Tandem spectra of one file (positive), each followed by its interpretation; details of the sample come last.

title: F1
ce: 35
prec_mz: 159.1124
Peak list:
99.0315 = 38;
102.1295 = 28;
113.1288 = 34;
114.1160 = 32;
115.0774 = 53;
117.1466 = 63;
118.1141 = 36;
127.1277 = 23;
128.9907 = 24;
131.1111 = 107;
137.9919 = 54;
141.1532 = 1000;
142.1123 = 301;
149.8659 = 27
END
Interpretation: Ion formula C7H15N2O2+; adduct and structure open. A better scan would help confirm this. Much of the strong signal is not assigned to this ion. Observed at 7.4 min.

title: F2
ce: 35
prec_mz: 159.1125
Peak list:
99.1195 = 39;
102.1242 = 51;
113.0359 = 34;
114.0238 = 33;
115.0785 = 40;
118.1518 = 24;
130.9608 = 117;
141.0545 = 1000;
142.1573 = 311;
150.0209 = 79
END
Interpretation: Ion formula C7H15N2O2+; adduct and structure open. A better scan would help confirm this. Much of the strong signal is not assigned to this ion. Observed at 7.5 min.

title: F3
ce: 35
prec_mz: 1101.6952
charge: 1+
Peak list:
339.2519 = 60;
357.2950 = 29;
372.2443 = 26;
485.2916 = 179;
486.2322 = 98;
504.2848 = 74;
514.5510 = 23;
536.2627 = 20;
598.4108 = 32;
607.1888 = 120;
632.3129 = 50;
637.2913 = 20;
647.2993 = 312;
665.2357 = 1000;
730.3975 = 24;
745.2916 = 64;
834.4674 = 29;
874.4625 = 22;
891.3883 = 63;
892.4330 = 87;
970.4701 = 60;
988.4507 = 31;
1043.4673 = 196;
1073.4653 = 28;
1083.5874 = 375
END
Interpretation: [M+H]+ of C60H92N8O11; a weak lead is Aureobasidin A, CCC(C)C1NC(=O)C2CCCN2C(=O)C(Cc2ccccc2)N(C)C(=O)C(Cc2ccccc2)NC(=O)C(C(C)C)N(C)C(=O)C(C(C)CC)OC(=O)C(C(C)(C)O)N(C)C(=O)C(CC(C)C)NC(=O)C(C(C)C)N(C)C1=O or something close to it. A better scan would help confirm this. Observed at 7.4 min.
Chance of each structure for C60H92N8O11 [M+H]+: Aureobasidin A, CCC(C)C1NC(=O)C2CCCN2C(=O)C(Cc2ccccc2)N(C)C(=O)C(Cc2ccccc2)NC(=O)C(C(C)C)N(C)C(=O)C(C(C)CC)OC(=O)C(C(C)(C)O)N(C)C(=O)C(CC(C)C)NC(=O)C(C(C)C)N(C)C1=O (0.52); CCC(C)C1OC(=O)C(C(C)(C)O)N(C)C(=O)C(CC(C)C)NC(=O)C(C(C)C)N(C)C(=O)C(CC(C)C)NC(=O)C2CCCN2C(=O)C(Cc2ccccc2)N(C)C(=O)C(Cc2ccccc2)NC(=O)C(C(C)C)N(C)C1=O (0.11); CCC(C)C1NC(=O)C2CCCN2C(=O)C(Cc2ccccc2)N(C)C(=O)C(Cc2ccccc2)NC(=O)C(C(C)C)N(C)C(=O)C(C(C)CC)OC(=O)C(C(O)CC)N(C)C(=O)C(CC(C)C)NC(=O)C(C(C)C)N(C)C1=O (0.04); CCC(C)C1N=C(O)C2CCCN2C(=O)C(C(O)c2ccccc2)N(C)C(=O)C(Cc2ccccc2)N=C(O)C(C(C)C)N(C)C(=O)C(C(C)CC)OC(=O)C(C(C)C)N(C)C(=O)C(CC(C)C)N=C(O)C(C(C)C)N(C)C1=O (0.04); CCC(C)C1NC(=O)C2CCCN2C(=O)C(Cc2ccccc2)N(C)C(=O)C(Cc2ccccc2)NC(=O)C(C(C)C)N(C)C(=O)C(C(C)CC)OC(=O)C(C(C)CO)N(C)C(=O)C(CC(C)C)NC(=O)C(C(C)C)N(C)C1=O (0.03); other (0.26)

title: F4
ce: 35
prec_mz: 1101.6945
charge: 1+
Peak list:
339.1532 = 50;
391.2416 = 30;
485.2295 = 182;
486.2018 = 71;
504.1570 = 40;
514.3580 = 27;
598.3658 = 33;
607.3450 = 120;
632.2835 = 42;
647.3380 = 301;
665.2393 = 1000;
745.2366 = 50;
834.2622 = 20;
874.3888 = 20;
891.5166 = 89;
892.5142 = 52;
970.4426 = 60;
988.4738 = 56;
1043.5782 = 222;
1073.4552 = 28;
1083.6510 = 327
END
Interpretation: [M+H]+ of C60H92N8O11; a weak lead is Aureobasidin A, CCC(C)C1NC(=O)C2CCCN2C(=O)C(Cc2ccccc2)N(C)C(=O)C(Cc2ccccc2)NC(=O)C(C(C)C)N(C)C(=O)C(C(C)CC)OC(=O)C(C(C)(C)O)N(C)C(=O)C(CC(C)C)NC(=O)C(C(C)C)N(C)C1=O or something close to it. A better scan would help confirm this. Observed at 7.9 min.
Chance of each structure for C60H92N8O11 [M+H]+: Aureobasidin A, CCC(C)C1NC(=O)C2CCCN2C(=O)C(Cc2ccccc2)N(C)C(=O)C(Cc2ccccc2)NC(=O)C(C(C)C)N(C)C(=O)C(C(C)CC)OC(=O)C(C(C)(C)O)N(C)C(=O)C(CC(C)C)NC(=O)C(C(C)C)N(C)C1=O (0.52); CCC(C)C1OC(=O)C(C(C)(C)O)N(C)C(=O)C(CC(C)C)NC(=O)C(C(C)C)N(C)C(=O)C(CC(C)C)NC(=O)C2CCCN2C(=O)C(Cc2ccccc2)N(C)C(=O)C(Cc2ccccc2)NC(=O)C(C(C)C)N(C)C1=O (0.06); CCC(C)C1NC(=O)C2CCCN2C(=O)C(Cc2ccccc2)N(C)C(=O)C(Cc2ccccc2)NC(=O)C(C(C)C)N(C)C(=O)C(C(C)CC)OC(=O)C(C(O)CC)N(C)C(=O)C(CC(C)C)NC(=O)C(C(C)C)N(C)C1=O (0.03); other (0.39)

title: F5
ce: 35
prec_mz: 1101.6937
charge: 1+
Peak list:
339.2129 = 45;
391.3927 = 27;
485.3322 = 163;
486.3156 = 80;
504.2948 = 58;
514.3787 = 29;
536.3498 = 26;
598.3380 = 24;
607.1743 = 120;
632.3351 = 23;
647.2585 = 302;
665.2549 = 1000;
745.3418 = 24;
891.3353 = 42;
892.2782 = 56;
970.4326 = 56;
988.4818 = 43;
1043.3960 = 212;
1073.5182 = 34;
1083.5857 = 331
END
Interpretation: [M+H]+ of C60H92N8O11; a weak lead is Aureobasidin A, CCC(C)C1NC(=O)C2CCCN2C(=O)C(Cc2ccccc2)N(C)C(=O)C(Cc2ccccc2)NC(=O)C(C(C)C)N(C)C(=O)C(C(C)CC)OC(=O)C(C(C)(C)O)N(C)C(=O)C(CC(C)C)NC(=O)C(C(C)C)N(C)C1=O or something close to it. A better scan would help confirm this. Observed at 7.5 min.
Chance of each structure for C60H92N8O11 [M+H]+: Aureobasidin A, CCC(C)C1NC(=O)C2CCCN2C(=O)C(Cc2ccccc2)N(C)C(=O)C(Cc2ccccc2)NC(=O)C(C(C)C)N(C)C(=O)C(C(C)CC)OC(=O)C(C(C)(C)O)N(C)C(=O)C(CC(C)C)NC(=O)C(C(C)C)N(C)C1=O (0.52); CCC(C)C1OC(=O)C(C(C)(C)O)N(C)C(=O)C(CC(C)C)NC(=O)C(C(C)C)N(C)C(=O)C(CC(C)C)NC(=O)C2CCCN2C(=O)C(Cc2ccccc2)N(C)C(=O)C(Cc2ccccc2)NC(=O)C(C(C)C)N(C)C1=O (0.11); CCC(C)C1NC(=O)C2CCCN2C(=O)C(Cc2ccccc2)N(C)C(=O)C(Cc2ccccc2)NC(=O)C(C(C)C)N(C)C(=O)C(C(C)CC)OC(=O)C(C(O)CC)N(C)C(=O)C(CC(C)C)NC(=O)C(C(C)C)N(C)C1=O (0.04); CCC(C)C1N=C(O)C2CCCN2C(=O)C(C(O)c2ccccc2)N(C)C(=O)C(Cc2ccccc2)N=C(O)C(C(C)C)N(C)C(=O)C(C(C)CC)OC(=O)C(C(C)C)N(C)C(=O)C(CC(C)C)N=C(O)C(C(C)C)N(C)C1=O (0.04); CCC(C)C1NC(=O)C2CCCN2C(=O)C(Cc2ccccc2)N(C)C(=O)C(Cc2ccccc2)NC(=O)C(C(C)C)N(C)C(=O)C(C(C)CC)OC(=O)C(C(C)CO)N(C)C(=O)C(CC(C)C)NC(=O)C(C(C)C)N(C)C1=O (0.03); other (0.26)

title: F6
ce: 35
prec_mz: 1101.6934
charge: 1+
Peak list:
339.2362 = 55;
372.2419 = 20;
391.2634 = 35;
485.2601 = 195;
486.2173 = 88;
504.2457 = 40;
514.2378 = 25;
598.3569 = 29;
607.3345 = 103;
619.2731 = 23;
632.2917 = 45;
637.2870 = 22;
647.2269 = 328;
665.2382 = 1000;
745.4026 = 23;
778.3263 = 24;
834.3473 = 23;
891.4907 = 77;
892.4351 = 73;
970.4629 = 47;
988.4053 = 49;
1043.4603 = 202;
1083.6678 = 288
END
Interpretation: [M+H]+ of C60H92N8O11; a weak lead is Aureobasidin A, CCC(C)C1NC(=O)C2CCCN2C(=O)C(Cc2ccccc2)N(C)C(=O)C(Cc2ccccc2)NC(=O)C(C(C)C)N(C)C(=O)C(C(C)CC)OC(=O)C(C(C)(C)O)N(C)C(=O)C(CC(C)C)NC(=O)C(C(C)C)N(C)C1=O or something close to it. A better scan would help confirm this. Observed at 7.6 min.
Chance of each structure for C60H92N8O11 [M+H]+: Aureobasidin A, CCC(C)C1NC(=O)C2CCCN2C(=O)C(Cc2ccccc2)N(C)C(=O)C(Cc2ccccc2)NC(=O)C(C(C)C)N(C)C(=O)C(C(C)CC)OC(=O)C(C(C)(C)O)N(C)C(=O)C(CC(C)C)NC(=O)C(C(C)C)N(C)C1=O (0.52); CCC(C)C1OC(=O)C(C(C)(C)O)N(C)C(=O)C(CC(C)C)NC(=O)C(C(C)C)N(C)C(=O)C(CC(C)C)NC(=O)C2CCCN2C(=O)C(Cc2ccccc2)N(C)C(=O)C(Cc2ccccc2)NC(=O)C(C(C)C)N(C)C1=O (0.06); CCC(C)C1NC(=O)C2CCCN2C(=O)C(Cc2ccccc2)N(C)C(=O)C(Cc2ccccc2)NC(=O)C(C(C)C)N(C)C(=O)C(C(C)CC)OC(=O)C(C(O)CC)N(C)C(=O)C(CC(C)C)NC(=O)C(C(C)C)N(C)C1=O (0.03); other (0.39)

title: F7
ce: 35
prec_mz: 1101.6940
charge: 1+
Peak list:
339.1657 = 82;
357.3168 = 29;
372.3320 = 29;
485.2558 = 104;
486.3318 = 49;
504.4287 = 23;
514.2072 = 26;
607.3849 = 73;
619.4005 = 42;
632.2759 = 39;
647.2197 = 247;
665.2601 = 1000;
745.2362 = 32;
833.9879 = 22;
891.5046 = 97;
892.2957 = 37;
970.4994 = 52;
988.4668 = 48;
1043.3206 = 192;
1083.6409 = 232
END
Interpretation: [M+H]+ of C60H92N8O11; a weak lead is Aureobasidin A, CCC(C)C1NC(=O)C2CCCN2C(=O)C(Cc2ccccc2)N(C)C(=O)C(Cc2ccccc2)NC(=O)C(C(C)C)N(C)C(=O)C(C(C)CC)OC(=O)C(C(C)(C)O)N(C)C(=O)C(CC(C)C)NC(=O)C(C(C)C)N(C)C1=O or something close to it. A better scan would help confirm this. Observed at 7.9 min.
Chance of each structure for C60H92N8O11 [M+H]+: Aureobasidin A, CCC(C)C1NC(=O)C2CCCN2C(=O)C(Cc2ccccc2)N(C)C(=O)C(Cc2ccccc2)NC(=O)C(C(C)C)N(C)C(=O)C(C(C)CC)OC(=O)C(C(C)(C)O)N(C)C(=O)C(CC(C)C)NC(=O)C(C(C)C)N(C)C1=O (0.52); CCC(C)C1OC(=O)C(C(C)(C)O)N(C)C(=O)C(CC(C)C)NC(=O)C(C(C)C)N(C)C(=O)C(CC(C)C)NC(=O)C2CCCN2C(=O)C(Cc2ccccc2)N(C)C(=O)C(Cc2ccccc2)NC(=O)C(C(C)C)N(C)C1=O (0.06); CCC(C)C1NC(=O)C2CCCN2C(=O)C(Cc2ccccc2)N(C)C(=O)C(Cc2ccccc2)NC(=O)C(C(C)C)N(C)C(=O)C(C(C)CC)OC(=O)C(C(O)CC)N(C)C(=O)C(CC(C)C)NC(=O)C(C(C)C)N(C)C1=O (0.03); other (0.39)

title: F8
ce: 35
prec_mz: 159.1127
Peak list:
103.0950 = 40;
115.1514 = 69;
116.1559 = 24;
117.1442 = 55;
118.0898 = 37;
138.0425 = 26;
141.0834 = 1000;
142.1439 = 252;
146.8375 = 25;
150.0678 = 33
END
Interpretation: Ion formula C7H15N2O2+; adduct and structure open. A better scan would help confirm this. Much of the strong signal is not assigned to this ion. Observed at 7.4 min.

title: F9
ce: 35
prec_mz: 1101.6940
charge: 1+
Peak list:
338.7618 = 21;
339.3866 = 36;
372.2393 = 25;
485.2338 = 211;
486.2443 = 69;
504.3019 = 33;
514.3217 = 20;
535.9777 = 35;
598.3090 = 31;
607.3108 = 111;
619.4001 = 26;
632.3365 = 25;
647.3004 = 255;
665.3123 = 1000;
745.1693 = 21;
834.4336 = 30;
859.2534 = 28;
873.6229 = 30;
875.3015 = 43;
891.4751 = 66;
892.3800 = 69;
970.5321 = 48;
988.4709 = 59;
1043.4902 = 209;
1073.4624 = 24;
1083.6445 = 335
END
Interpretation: [M+H]+ of C60H92N8O11; a weak lead is Aureobasidin A, CCC(C)C1NC(=O)C2CCCN2C(=O)C(Cc2ccccc2)N(C)C(=O)C(Cc2ccccc2)NC(=O)C(C(C)C)N(C)C(=O)C(C(C)CC)OC(=O)C(C(C)(C)O)N(C)C(=O)C(CC(C)C)NC(=O)C(C(C)C)N(C)C1=O or something close to it. A better scan would help confirm this. Observed at 7.5 min.
Chance of each structure for C60H92N8O11 [M+H]+: Aureobasidin A, CCC(C)C1NC(=O)C2CCCN2C(=O)C(Cc2ccccc2)N(C)C(=O)C(Cc2ccccc2)NC(=O)C(C(C)C)N(C)C(=O)C(C(C)CC)OC(=O)C(C(C)(C)O)N(C)C(=O)C(CC(C)C)NC(=O)C(C(C)C)N(C)C1=O (0.52); CCC(C)C1OC(=O)C(C(C)(C)O)N(C)C(=O)C(CC(C)C)NC(=O)C(C(C)C)N(C)C(=O)C(CC(C)C)NC(=O)C2CCCN2C(=O)C(Cc2ccccc2)N(C)C(=O)C(Cc2ccccc2)NC(=O)C(C(C)C)N(C)C1=O (0.11); CCC(C)C1NC(=O)C2CCCN2C(=O)C(Cc2ccccc2)N(C)C(=O)C(Cc2ccccc2)NC(=O)C(C(C)C)N(C)C(=O)C(C(C)CC)OC(=O)C(C(O)CC)N(C)C(=O)C(CC(C)C)NC(=O)C(C(C)C)N(C)C1=O (0.04); CCC(C)C1N=C(O)C2CCCN2C(=O)C(C(O)c2ccccc2)N(C)C(=O)C(Cc2ccccc2)N=C(O)C(C(C)C)N(C)C(=O)C(C(C)CC)OC(=O)C(C(C)C)N(C)C(=O)C(CC(C)C)N=C(O)C(C(C)C)N(C)C1=O (0.04); CCC(C)C1NC(=O)C2CCCN2C(=O)C(Cc2ccccc2)N(C)C(=O)C(Cc2ccccc2)NC(=O)C(C(C)C)N(C)C(=O)C(C(C)CC)OC(=O)C(C(C)CO)N(C)C(=O)C(CC(C)C)NC(=O)C(C(C)C)N(C)C1=O (0.03); other (0.26)

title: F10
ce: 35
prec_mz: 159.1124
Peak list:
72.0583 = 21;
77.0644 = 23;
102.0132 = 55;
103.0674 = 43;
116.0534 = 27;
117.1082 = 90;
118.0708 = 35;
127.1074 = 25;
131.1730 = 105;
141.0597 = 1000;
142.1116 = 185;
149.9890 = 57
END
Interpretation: Ion formula C7H15N2O2+; adduct and structure open. A better scan would help confirm this. Much of the strong signal is not assigned to this ion. The spectrum may be mixed. Observed at 7.4 min.

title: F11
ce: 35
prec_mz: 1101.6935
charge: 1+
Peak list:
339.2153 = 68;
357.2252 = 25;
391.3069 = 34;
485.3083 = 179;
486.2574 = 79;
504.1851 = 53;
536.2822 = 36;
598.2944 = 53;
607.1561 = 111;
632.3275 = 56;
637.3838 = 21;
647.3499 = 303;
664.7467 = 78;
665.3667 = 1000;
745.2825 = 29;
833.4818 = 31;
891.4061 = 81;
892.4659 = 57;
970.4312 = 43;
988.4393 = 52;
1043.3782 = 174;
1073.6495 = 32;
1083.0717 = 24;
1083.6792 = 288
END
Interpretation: Neutral losses: H2O to 1083.6792. [M+H]+ of C60H92N8O11; a weak lead is Aureobasidin A, CCC(C)C1NC(=O)C2CCCN2C(=O)C(Cc2ccccc2)N(C)C(=O)C(Cc2ccccc2)NC(=O)C(C(C)C)N(C)C(=O)C(C(C)CC)OC(=O)C(C(C)(C)O)N(C)C(=O)C(CC(C)C)NC(=O)C(C(C)C)N(C)C1=O or something close to it. A better scan would help confirm this. Observed at 7.8 min.
Chance of each structure for C60H92N8O11 [M+H]+: Aureobasidin A, CCC(C)C1NC(=O)C2CCCN2C(=O)C(Cc2ccccc2)N(C)C(=O)C(Cc2ccccc2)NC(=O)C(C(C)C)N(C)C(=O)C(C(C)CC)OC(=O)C(C(C)(C)O)N(C)C(=O)C(CC(C)C)NC(=O)C(C(C)C)N(C)C1=O (0.52); CCC(C)C1OC(=O)C(C(C)(C)O)N(C)C(=O)C(CC(C)C)NC(=O)C(C(C)C)N(C)C(=O)C(CC(C)C)NC(=O)C2CCCN2C(=O)C(Cc2ccccc2)N(C)C(=O)C(Cc2ccccc2)NC(=O)C(C(C)C)N(C)C1=O (0.06); CCC(C)C1NC(=O)C2CCCN2C(=O)C(Cc2ccccc2)N(C)C(=O)C(Cc2ccccc2)NC(=O)C(C(C)C)N(C)C(=O)C(C(C)CC)OC(=O)C(C(O)CC)N(C)C(=O)C(CC(C)C)NC(=O)C(C(C)C)N(C)C1=O (0.03); other (0.39)

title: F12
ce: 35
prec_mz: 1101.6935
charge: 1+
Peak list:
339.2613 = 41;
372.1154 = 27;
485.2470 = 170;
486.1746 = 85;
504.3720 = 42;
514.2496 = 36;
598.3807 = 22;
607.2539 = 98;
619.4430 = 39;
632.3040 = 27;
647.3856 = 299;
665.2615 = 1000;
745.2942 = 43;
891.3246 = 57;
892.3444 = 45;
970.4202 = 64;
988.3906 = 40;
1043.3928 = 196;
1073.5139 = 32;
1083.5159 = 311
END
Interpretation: [M+H]+ of C60H92N8O11; a weak lead is Aureobasidin A, CCC(C)C1NC(=O)C2CCCN2C(=O)C(Cc2ccccc2)N(C)C(=O)C(Cc2ccccc2)NC(=O)C(C(C)C)N(C)C(=O)C(C(C)CC)OC(=O)C(C(C)(C)O)N(C)C(=O)C(CC(C)C)NC(=O)C(C(C)C)N(C)C1=O or something close to it. Observed at 7.7 min.
Chance of each structure for C60H92N8O11 [M+H]+: Aureobasidin A, CCC(C)C1NC(=O)C2CCCN2C(=O)C(Cc2ccccc2)N(C)C(=O)C(Cc2ccccc2)NC(=O)C(C(C)C)N(C)C(=O)C(C(C)CC)OC(=O)C(C(C)(C)O)N(C)C(=O)C(CC(C)C)NC(=O)C(C(C)C)N(C)C1=O (0.32); other (0.68)

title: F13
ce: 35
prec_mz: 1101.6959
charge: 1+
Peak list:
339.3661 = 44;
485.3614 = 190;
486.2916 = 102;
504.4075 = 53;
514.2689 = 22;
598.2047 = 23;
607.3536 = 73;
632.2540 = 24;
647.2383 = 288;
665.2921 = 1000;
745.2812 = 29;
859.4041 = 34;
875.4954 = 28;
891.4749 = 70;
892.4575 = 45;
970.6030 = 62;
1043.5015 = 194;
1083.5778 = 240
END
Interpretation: [M+H]+ of C60H92N8O11; a weak lead is Aureobasidin A, CCC(C)C1NC(=O)C2CCCN2C(=O)C(Cc2ccccc2)N(C)C(=O)C(Cc2ccccc2)NC(=O)C(C(C)C)N(C)C(=O)C(C(C)CC)OC(=O)C(C(C)(C)O)N(C)C(=O)C(CC(C)C)NC(=O)C(C(C)C)N(C)C1=O or something close to it. Observed at 7.8 min.
Chance of each structure for C60H92N8O11 [M+H]+: Aureobasidin A, CCC(C)C1NC(=O)C2CCCN2C(=O)C(Cc2ccccc2)N(C)C(=O)C(Cc2ccccc2)NC(=O)C(C(C)C)N(C)C(=O)C(C(C)CC)OC(=O)C(C(C)(C)O)N(C)C(=O)C(CC(C)C)NC(=O)C(C(C)C)N(C)C1=O (0.56); other (0.44)

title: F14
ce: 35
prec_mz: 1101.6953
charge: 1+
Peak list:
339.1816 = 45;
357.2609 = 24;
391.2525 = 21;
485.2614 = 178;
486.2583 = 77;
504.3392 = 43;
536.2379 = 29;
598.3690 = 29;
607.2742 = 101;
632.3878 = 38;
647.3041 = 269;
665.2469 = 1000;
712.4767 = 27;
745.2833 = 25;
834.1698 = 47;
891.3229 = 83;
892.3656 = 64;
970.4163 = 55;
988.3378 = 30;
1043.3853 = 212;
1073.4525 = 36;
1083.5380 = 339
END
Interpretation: [M+H]+ of C60H92N8O11; a weak lead is Aureobasidin A, CCC(C)C1NC(=O)C2CCCN2C(=O)C(Cc2ccccc2)N(C)C(=O)C(Cc2ccccc2)NC(=O)C(C(C)C)N(C)C(=O)C(C(C)CC)OC(=O)C(C(C)(C)O)N(C)C(=O)C(CC(C)C)NC(=O)C(C(C)C)N(C)C1=O or something close to it. Observed at 7.9 min.
Chance of each structure for C60H92N8O11 [M+H]+: Aureobasidin A, CCC(C)C1NC(=O)C2CCCN2C(=O)C(Cc2ccccc2)N(C)C(=O)C(Cc2ccccc2)NC(=O)C(C(C)C)N(C)C(=O)C(C(C)CC)OC(=O)C(C(C)(C)O)N(C)C(=O)C(CC(C)C)NC(=O)C(C(C)C)N(C)C1=O (0.56); other (0.44)

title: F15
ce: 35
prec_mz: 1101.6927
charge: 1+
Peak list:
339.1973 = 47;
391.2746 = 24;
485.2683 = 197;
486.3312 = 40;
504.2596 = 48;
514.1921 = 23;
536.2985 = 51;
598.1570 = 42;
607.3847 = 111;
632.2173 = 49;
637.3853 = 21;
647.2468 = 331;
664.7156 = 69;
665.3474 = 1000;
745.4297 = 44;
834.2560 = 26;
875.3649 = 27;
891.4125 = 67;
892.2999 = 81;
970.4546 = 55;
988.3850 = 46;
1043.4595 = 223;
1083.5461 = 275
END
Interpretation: [M+H]+ of C60H92N8O11; a weak lead is Aureobasidin A, CCC(C)C1NC(=O)C2CCCN2C(=O)C(Cc2ccccc2)N(C)C(=O)C(Cc2ccccc2)NC(=O)C(C(C)C)N(C)C(=O)C(C(C)CC)OC(=O)C(C(C)(C)O)N(C)C(=O)C(CC(C)C)NC(=O)C(C(C)C)N(C)C1=O or something close to it. Observed at 7.7 min.
Chance of each structure for C60H92N8O11 [M+H]+: Aureobasidin A, CCC(C)C1NC(=O)C2CCCN2C(=O)C(Cc2ccccc2)N(C)C(=O)C(Cc2ccccc2)NC(=O)C(C(C)C)N(C)C(=O)C(C(C)CC)OC(=O)C(C(C)(C)O)N(C)C(=O)C(CC(C)C)NC(=O)C(C(C)C)N(C)C1=O (0.62); other (0.38)

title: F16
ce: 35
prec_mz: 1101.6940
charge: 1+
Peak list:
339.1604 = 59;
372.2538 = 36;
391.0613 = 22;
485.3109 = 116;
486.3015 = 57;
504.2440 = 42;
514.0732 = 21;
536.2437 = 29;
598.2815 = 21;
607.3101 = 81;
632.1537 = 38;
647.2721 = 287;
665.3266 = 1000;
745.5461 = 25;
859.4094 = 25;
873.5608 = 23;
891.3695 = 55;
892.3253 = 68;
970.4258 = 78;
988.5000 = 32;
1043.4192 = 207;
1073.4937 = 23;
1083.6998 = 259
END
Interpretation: [M+H]+ of C60H92N8O11; a weak lead is Aureobasidin A, CCC(C)C1NC(=O)C2CCCN2C(=O)C(Cc2ccccc2)N(C)C(=O)C(Cc2ccccc2)NC(=O)C(C(C)C)N(C)C(=O)C(C(C)CC)OC(=O)C(C(C)(C)O)N(C)C(=O)C(CC(C)C)NC(=O)C(C(C)C)N(C)C1=O or something close to it. Observed at 7.6 min.
Chance of each structure for C60H92N8O11 [M+H]+: Aureobasidin A, CCC(C)C1NC(=O)C2CCCN2C(=O)C(Cc2ccccc2)N(C)C(=O)C(Cc2ccccc2)NC(=O)C(C(C)C)N(C)C(=O)C(C(C)CC)OC(=O)C(C(C)(C)O)N(C)C(=O)C(CC(C)C)NC(=O)C(C(C)C)N(C)C1=O (0.62); other (0.38)

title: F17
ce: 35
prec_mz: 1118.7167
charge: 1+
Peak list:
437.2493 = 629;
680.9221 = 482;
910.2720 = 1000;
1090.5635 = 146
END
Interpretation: Tentative composition C60H96N9O11+. Another ion of the same compound would help confirm this. Much of the strong signal is not assigned to this ion. Observed at 7.5 min.

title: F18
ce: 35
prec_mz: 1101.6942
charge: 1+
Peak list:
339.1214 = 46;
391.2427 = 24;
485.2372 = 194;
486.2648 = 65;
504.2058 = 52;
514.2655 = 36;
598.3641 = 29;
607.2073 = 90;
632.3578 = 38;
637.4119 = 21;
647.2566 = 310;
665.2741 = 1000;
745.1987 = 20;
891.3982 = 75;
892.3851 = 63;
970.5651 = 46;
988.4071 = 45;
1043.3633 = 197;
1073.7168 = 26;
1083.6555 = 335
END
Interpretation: [M+H]+ of C60H92N8O11; a weak lead is Aureobasidin A, CCC(C)C1NC(=O)C2CCCN2C(=O)C(Cc2ccccc2)N(C)C(=O)C(Cc2ccccc2)NC(=O)C(C(C)C)N(C)C(=O)C(C(C)CC)OC(=O)C(C(C)(C)O)N(C)C(=O)C(CC(C)C)NC(=O)C(C(C)C)N(C)C1=O or something close to it. Observed at 7.5 min.
Chance of each structure for C60H92N8O11 [M+H]+: Aureobasidin A, CCC(C)C1NC(=O)C2CCCN2C(=O)C(Cc2ccccc2)N(C)C(=O)C(Cc2ccccc2)NC(=O)C(C(C)C)N(C)C(=O)C(C(C)CC)OC(=O)C(C(C)(C)O)N(C)C(=O)C(CC(C)C)NC(=O)C(C(C)C)N(C)C1=O (0.56); other (0.44)

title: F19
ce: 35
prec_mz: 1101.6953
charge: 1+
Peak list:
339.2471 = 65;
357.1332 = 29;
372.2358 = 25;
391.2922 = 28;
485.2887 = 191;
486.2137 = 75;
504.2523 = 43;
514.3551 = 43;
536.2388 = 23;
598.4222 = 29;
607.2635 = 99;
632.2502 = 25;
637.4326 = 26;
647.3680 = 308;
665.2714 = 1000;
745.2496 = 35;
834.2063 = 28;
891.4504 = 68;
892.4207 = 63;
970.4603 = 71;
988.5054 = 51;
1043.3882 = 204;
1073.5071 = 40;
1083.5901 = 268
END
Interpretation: [M+H]+ of C60H92N8O11; a weak lead is Aureobasidin A, CCC(C)C1NC(=O)C2CCCN2C(=O)C(Cc2ccccc2)N(C)C(=O)C(Cc2ccccc2)NC(=O)C(C(C)C)N(C)C(=O)C(C(C)CC)OC(=O)C(C(C)(C)O)N(C)C(=O)C(CC(C)C)NC(=O)C(C(C)C)N(C)C1=O or something close to it. Observed at 7.8 min.
Chance of each structure for C60H92N8O11 [M+H]+: Aureobasidin A, CCC(C)C1NC(=O)C2CCCN2C(=O)C(Cc2ccccc2)N(C)C(=O)C(Cc2ccccc2)NC(=O)C(C(C)C)N(C)C(=O)C(C(C)CC)OC(=O)C(C(C)(C)O)N(C)C(=O)C(CC(C)C)NC(=O)C(C(C)C)N(C)C1=O (0.32); other (0.68)

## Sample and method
Source given for the study: Brassica oleracea var. capitata
Mass spectrometer: LTQ-FT (Thermo Fisher Scientific)
Run details: organism: Brassica oleracea var. capitata; tissue: leaf; cultivar: T-767
Dataset: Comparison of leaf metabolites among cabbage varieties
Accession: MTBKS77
